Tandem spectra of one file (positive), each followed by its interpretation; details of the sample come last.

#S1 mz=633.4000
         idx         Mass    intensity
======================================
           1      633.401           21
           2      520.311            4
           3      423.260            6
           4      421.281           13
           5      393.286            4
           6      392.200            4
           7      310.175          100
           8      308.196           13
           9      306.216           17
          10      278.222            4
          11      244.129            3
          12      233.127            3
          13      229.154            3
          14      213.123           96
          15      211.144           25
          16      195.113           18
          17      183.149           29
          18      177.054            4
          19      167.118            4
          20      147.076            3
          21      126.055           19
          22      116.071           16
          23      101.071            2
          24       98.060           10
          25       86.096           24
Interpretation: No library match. No formula scored well. Small ions: 126.055 C6H8NO2+, 116.071 C5H10NO2+, 86.096 C5H12N+. Often a marker: 86.096 (leucine or isoleucine immonium); isomers are possible. tR 152 s.

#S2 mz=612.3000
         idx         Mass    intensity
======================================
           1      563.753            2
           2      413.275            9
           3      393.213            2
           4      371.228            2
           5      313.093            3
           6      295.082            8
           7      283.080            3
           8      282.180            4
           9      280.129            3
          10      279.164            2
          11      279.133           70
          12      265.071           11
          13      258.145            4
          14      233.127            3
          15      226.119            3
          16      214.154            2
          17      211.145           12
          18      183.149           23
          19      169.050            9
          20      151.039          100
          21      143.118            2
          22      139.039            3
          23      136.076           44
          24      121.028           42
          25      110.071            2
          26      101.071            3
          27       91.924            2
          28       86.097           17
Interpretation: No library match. No formula scored well. Small ions: 136.076 C8H10NO+, 86.097 C5H12N+. Often a marker: 136.076 (tyrosine immonium), 86.097 (leucine or isoleucine immonium); isomers are possible. tR 152 s.

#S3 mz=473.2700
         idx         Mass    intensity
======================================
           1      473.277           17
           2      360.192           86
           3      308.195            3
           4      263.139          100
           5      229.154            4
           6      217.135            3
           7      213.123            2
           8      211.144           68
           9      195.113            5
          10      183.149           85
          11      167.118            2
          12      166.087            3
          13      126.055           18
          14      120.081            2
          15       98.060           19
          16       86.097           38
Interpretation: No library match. No formula scored well. Small ions: 126.055 C6H8NO2+, 98.060 C5H8NO+, 86.097 C5H12N+. Often a marker: 86.097 (leucine or isoleucine immonium); isomers are possible. tR 160 s.

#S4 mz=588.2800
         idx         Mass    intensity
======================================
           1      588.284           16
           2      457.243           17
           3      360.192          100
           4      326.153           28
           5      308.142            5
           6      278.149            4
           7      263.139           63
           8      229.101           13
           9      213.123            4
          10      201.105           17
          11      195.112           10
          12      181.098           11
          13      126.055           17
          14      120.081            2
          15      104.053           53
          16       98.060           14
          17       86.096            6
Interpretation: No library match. No formula scored well. Small ions: 126.055 C6H8NO2+, 98.060 C5H8NO+, 86.096 C5H12N+. tR 163 s.

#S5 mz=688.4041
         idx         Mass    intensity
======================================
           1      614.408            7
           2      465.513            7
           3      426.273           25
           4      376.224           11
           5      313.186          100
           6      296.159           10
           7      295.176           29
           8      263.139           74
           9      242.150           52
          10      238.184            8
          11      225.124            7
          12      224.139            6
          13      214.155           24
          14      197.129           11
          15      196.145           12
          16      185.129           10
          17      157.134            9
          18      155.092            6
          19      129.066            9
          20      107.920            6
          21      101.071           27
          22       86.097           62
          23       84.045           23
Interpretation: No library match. No formula scored well. Small ions: 101.071 C4H9N2O+, 86.097 C5H12N+, 84.045 C4H6NO+. Often a marker: 86.097 (leucine or isoleucine immonium), 84.045 (glutamate or glutamine fragment); isomers are possible. tR 193 s.

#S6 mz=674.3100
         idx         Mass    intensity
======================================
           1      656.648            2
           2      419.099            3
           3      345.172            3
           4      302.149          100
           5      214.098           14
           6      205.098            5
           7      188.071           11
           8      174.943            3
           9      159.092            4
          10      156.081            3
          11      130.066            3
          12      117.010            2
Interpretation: Ion formula probably C38H40N7O5+. Estimated probability 0.83. tR 216 s.

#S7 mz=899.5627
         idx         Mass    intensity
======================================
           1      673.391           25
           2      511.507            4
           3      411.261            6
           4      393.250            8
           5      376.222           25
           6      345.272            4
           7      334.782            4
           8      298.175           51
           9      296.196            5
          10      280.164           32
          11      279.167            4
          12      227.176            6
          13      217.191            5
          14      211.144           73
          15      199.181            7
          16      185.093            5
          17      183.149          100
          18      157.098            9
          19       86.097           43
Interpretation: C46H75N8O10+; most likely C46H74N8O10 as [M+H]+. No structure assigned. Estimated probability 0.83. tR 219 s.

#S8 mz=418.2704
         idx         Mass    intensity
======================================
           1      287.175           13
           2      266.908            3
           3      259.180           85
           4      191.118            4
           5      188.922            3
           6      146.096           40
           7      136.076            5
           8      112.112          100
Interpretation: Ion formula probably C23H36N3O4+. Estimated probability 0.64. tR 245 s.

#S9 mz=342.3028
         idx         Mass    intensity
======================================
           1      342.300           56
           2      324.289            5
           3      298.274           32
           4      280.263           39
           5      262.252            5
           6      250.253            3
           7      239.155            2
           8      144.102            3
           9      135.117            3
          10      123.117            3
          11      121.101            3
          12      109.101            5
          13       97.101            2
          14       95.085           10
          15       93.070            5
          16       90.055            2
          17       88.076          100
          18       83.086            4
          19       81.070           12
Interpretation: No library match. No formula scored well. Small ions: 95.085 C7H11+, 88.076 C4H10NO+, 81.070 C6H9+. tR 300 s.

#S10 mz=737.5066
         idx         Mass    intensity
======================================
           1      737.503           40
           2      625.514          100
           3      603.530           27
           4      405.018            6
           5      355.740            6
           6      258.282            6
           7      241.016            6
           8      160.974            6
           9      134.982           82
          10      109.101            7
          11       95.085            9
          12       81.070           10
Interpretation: Ion formula probably C40H75NaO8P+. Likely class: Glycerophospholipids. Estimated probability 0.79. tR 347 s.
Possible structures for C40H75O8P [M+Na]+ (probability): CCCCCCCCC=CCCCCCCCC(=O)OCC(COP(=O)(O)OC)OC(=O)CCCCCCCC=CCCCCCCCC: 15%; CCCCCC=CCC=CCCCCCCCCCC(=O)OC(COC(=O)CCCCCCCCCCCCCCC)COP(=O)(O)OC: 12%; CCCCCCCC=CCCCCCCCC(=O)OCC(COP(=O)(O)OC)OC(=O)CCCCCCCC=CCCCCCCCCC: 8%; CCCCCC=CCC=CCCCCCCCCCCCC(=O)OC(COC(=O)CCCCCCCCCCCCC)COP(=O)(O)OC: 5%; CCCC=CCC=CCCCCCCCC(=O)OC(COC(=O)CCCCCCCCCCCCCCCCCCC)COP(=O)(O)OC: 3%; not listed: 57%

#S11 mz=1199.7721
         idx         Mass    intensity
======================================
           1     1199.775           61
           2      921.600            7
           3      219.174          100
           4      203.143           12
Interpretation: Tentatively Antioxidant 1010, CC(C)(C)c1cc(CCC(=O)OCC(COC(=O)CCc2cc(C(C)(C)C)c(O)c(C(C)(C)C)c2)(COC(=O)CCc2cc(C(C)(C)C)c(O)c(C(C)(C)C)c2)COC(=O)CCc2cc(C(C)(C)C)c(O)c(C(C)(C)C)c2)cc(C(C)(C)C)c1O (C73H108O12, [M+Na]+). Likely class: Carboxylic acids and derivatives. Estimated probability 0.66. tR 400 s.
Possible structures for C73H108O12 [M+Na]+ (probability): Antioxidant 1010, CC(C)(C)c1cc(CCC(=O)OCC(COC(=O)CCc2cc(C(C)(C)C)c(O)c(C(C)(C)C)c2)(COC(=O)CCc2cc(C(C)(C)C)c(O)c(C(C)(C)C)c2)COC(=O)CCc2cc(C(C)(C)C)c(O)c(C(C)(C)C)c2)cc(C(C)(C)C)c1O: 66%; not listed: 34%

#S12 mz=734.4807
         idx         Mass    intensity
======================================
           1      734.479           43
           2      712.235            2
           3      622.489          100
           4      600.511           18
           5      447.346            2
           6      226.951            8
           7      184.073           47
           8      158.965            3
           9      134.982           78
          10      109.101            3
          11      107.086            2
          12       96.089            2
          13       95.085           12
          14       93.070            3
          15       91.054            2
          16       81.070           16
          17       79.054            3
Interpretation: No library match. No formula scored well. Small ions: 95.085 C7H11+, 81.070 C6H9+. tR 463 s.

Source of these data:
Source: Zea mays
Instrument: Q-Exactive
Preparation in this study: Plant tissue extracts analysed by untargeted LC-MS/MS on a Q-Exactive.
This injection: time: time point T2; material: seed; treatment: uninoculated control
Title: Corn Time Laps II
Accession: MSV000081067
